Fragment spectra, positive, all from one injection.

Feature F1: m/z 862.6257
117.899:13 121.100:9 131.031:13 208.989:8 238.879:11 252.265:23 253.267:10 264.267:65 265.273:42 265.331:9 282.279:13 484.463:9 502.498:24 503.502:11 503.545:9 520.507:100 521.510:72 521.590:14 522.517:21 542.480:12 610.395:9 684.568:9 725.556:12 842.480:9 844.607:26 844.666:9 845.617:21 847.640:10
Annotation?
Peaks explained: 520.507 C34H66NO2+, 264.267 C18H34N+. Likely formula C46H87NO13 ([M+H]+, ion C46H88NO13+). Likely class: Sphingolipids. Confidence 0.98. Retention time: 10.5 min.

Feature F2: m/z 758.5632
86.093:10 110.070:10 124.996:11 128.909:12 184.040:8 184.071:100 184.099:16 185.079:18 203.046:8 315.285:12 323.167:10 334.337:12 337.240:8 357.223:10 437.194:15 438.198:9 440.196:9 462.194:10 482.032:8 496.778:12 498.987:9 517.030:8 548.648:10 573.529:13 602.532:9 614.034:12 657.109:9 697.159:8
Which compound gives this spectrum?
Composition C42H81NO8P+; not identified further. This scan alone may not settle the call. Retention time: 6.3 min.

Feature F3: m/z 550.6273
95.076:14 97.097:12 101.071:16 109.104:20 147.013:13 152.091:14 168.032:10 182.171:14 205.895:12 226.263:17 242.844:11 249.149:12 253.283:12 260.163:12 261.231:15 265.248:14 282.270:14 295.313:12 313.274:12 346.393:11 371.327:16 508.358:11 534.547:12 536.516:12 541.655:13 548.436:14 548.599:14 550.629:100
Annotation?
Best ion formula, uncertain: C38H80N+. This scan alone may not settle the call. Much of the strong signal is not assigned to this ion. Retention time: 11.2 min.

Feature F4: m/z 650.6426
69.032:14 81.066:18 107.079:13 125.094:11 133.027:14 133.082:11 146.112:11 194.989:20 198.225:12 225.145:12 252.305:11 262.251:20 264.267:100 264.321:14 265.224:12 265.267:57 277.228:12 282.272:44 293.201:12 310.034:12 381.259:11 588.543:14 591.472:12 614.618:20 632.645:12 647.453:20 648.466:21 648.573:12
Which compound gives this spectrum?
A weak lead: Cer 42:1;O2, C42H83NO3, [M+H]+. Much of the strong signal is not assigned to this ion. Retention time: 11.3 min.

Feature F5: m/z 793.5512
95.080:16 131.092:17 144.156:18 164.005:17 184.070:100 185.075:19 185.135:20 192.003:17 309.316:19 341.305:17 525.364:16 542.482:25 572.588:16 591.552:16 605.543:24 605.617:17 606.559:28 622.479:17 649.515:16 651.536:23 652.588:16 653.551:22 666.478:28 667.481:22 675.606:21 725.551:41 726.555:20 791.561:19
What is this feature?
Best ion formula, uncertain: C44H78N2O8P+. This scan alone may not settle the call. Retention time: 10.2 min.

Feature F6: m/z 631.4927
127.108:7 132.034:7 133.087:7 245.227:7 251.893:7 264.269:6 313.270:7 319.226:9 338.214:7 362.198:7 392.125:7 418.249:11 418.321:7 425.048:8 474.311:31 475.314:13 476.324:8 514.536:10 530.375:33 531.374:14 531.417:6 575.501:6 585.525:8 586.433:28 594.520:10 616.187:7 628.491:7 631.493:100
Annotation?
Best ion formula, uncertain: C39H67O6+. This scan alone may not settle the call. Much of the strong signal is not assigned to this ion. Retention time: 11.8 min.

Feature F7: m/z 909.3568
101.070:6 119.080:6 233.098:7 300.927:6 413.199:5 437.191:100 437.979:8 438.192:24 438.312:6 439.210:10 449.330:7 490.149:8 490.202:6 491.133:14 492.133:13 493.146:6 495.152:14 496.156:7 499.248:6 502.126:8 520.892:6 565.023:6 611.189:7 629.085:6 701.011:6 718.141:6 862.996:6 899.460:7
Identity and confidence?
Fragments with one fitting formula: 119.080 C4H11N2O2+, 101.070 C4H9N2O+. Retention time: 6.2 min.

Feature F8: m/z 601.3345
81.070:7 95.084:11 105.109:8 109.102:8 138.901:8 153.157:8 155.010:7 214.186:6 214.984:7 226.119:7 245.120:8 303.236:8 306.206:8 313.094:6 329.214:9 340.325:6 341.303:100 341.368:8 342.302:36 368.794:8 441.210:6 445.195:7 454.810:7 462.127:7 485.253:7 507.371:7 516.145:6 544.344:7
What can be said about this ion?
Likely the lipid LPI 18:0 (C27H53O12P, [M+H]+). Confidence 0.73. Retention time: 7.0 min.

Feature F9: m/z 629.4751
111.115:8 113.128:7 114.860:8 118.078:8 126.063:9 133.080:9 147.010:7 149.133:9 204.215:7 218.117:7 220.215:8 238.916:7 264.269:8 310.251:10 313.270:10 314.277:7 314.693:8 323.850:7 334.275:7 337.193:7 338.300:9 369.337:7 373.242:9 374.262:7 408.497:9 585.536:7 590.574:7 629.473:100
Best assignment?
Best ion formula, uncertain: C37H66NaO6+. Another ion of the same compound would help confirm this. Retention time: 11.2 min.

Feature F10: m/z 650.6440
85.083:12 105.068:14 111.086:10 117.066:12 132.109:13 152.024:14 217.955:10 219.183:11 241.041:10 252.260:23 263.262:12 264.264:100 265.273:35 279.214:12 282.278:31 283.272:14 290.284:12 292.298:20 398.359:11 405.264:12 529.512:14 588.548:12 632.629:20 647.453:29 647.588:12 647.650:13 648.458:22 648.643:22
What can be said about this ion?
Best ion formula, uncertain: C42H84NO3+. Much of the strong signal is not assigned to this ion. Retention time: 11.6 min.

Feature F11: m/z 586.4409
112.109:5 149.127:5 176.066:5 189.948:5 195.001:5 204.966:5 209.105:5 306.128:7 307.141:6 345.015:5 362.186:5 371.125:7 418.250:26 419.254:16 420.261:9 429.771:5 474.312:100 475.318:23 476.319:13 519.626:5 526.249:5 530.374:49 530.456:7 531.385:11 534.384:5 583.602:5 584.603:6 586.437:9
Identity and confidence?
Best ion formula, uncertain: C38H56N3O2+. This scan alone may not settle the call. Confidence 0.72. Retention time: 11.8 min.

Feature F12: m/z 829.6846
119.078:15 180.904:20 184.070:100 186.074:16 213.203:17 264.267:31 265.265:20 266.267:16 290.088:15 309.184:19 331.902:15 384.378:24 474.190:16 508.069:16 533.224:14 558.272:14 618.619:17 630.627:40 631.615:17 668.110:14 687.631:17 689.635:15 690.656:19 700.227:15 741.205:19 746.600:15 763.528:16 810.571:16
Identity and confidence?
Best ion formula, uncertain: C47H94N2O7P+. This scan alone may not settle the call. Retention time: 7.2 min.

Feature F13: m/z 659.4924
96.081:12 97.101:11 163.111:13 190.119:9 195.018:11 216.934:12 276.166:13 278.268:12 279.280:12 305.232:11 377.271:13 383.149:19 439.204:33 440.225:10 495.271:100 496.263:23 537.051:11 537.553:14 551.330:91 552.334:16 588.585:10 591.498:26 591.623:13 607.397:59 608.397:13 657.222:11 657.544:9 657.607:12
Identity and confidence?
Fragments with one fitting formula: 97.101 C7H13+, 96.081 C6H10N+. Retention time: 13.1 min.

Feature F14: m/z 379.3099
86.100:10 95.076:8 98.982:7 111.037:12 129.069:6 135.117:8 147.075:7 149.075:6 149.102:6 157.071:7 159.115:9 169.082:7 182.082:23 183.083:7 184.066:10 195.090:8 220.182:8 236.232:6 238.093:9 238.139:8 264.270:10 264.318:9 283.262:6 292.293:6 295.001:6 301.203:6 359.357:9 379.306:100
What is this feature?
Best ion formula, uncertain: C24H40N2Na+. This scan alone may not settle the call. Retention time: 8.0 min.

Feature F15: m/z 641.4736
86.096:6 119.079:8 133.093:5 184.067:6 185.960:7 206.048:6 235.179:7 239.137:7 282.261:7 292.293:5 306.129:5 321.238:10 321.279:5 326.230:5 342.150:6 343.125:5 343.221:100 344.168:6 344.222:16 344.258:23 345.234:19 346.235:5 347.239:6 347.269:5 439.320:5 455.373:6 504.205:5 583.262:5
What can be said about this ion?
Candidate ion formulas, none certain: C35H65N2O8+ 0.24. Fragments with one fitting formula: 86.096 C5H12N+. Retention time: 7.8 min.

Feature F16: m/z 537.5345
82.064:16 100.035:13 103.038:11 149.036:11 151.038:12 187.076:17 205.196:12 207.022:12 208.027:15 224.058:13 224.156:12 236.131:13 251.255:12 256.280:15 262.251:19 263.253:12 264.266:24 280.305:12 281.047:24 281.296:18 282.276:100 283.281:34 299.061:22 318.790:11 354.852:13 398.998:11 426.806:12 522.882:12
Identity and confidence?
Best ion formula, uncertain: C34H69N2O2+. This scan alone may not settle the call. Much of the strong signal is not assigned to this ion. Retention time: 11.6 min.

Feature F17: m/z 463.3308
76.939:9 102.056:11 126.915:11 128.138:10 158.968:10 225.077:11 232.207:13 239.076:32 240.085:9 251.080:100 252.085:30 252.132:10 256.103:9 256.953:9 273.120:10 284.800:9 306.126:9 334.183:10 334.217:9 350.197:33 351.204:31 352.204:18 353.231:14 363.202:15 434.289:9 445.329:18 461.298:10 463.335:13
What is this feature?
Best ion formula, uncertain: C30H43N2O2+. Confidence 0.54. Retention time: 11.2 min.
Possible structures for C30H42N2O2 [M+H]+ (probability): 1,4-bis(2-ethylhexylamino)anthracene-9,10-dione, CCCCC(CC)CNc1ccc(NCC(CC)CCCC)c2c1C(=O)c1ccccc1C2=O (0.30) | 1,4-bis(octylamino)anthracene-9,10-dione, CCCCCCCCNc1ccc(NCCCCCCCC)c2c1C(=O)c1ccccc1C2=O (0.03) | other (0.67)

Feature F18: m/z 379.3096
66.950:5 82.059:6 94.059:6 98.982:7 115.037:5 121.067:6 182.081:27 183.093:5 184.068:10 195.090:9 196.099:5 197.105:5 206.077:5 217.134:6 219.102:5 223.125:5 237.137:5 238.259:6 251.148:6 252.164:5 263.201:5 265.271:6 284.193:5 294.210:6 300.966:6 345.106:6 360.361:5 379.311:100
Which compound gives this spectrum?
Best ion formula, uncertain: C24H40N2Na+. This scan alone may not settle the call. Retention time: 7.9 min.

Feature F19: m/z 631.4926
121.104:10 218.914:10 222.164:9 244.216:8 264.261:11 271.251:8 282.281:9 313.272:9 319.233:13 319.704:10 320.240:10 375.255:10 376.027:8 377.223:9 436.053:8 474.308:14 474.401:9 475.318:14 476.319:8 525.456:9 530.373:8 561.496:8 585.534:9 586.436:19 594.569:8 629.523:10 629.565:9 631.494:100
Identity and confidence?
Best ion formula, uncertain: C39H67O6+. This scan alone may not settle the call. Retention time: 11.8 min.

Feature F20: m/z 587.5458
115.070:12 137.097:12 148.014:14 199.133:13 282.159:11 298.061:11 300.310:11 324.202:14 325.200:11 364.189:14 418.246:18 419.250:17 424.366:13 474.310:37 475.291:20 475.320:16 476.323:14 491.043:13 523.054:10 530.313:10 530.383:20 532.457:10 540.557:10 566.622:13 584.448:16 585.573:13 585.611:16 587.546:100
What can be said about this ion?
Best ion formula, uncertain: C36H72N2NaO2+. Another ion of the same compound would help confirm this. Much of the strong signal is not assigned to this ion. Retention time: 11.8 min.

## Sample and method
Source given for the study: Homo sapiens
Acquired on: maXis
Preparation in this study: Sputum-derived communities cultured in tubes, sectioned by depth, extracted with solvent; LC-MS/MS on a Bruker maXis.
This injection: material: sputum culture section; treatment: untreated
Title: 3D WinCF Tubes
Keywords: cystic fibrosis
